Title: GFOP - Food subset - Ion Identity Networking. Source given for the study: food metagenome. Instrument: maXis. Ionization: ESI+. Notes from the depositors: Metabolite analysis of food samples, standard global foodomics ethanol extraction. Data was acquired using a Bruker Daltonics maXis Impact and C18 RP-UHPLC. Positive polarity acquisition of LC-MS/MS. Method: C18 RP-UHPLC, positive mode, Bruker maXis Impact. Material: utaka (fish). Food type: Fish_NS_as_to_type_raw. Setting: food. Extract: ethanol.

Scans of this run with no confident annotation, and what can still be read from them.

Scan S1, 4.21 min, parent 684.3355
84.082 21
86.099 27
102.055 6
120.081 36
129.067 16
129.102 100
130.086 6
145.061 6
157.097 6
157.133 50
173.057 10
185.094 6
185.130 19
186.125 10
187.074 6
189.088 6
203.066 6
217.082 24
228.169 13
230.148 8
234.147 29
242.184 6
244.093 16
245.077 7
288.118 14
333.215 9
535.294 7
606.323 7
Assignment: Small ions: 102.055 C4H8NO2+, 86.099 C5H12N+, 84.082 C5H10N+. No confident formula. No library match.

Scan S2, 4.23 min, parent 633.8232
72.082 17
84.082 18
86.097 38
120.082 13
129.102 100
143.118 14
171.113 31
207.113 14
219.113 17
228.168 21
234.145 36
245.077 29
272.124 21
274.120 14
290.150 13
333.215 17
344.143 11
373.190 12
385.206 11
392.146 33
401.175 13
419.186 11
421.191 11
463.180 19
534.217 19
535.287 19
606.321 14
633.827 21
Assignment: Small ions: 86.097 C5H12N+, 84.082 C5H10N+, 72.082 C4H10N+. No confident formula. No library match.

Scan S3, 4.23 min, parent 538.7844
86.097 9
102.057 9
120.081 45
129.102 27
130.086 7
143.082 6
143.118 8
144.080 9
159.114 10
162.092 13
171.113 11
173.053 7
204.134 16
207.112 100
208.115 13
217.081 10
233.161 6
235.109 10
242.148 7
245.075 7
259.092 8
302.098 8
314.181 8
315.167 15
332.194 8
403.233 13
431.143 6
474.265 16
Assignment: Small ions: 102.057 C4H8NO2+, 86.097 C5H12N+. No confident formula. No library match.
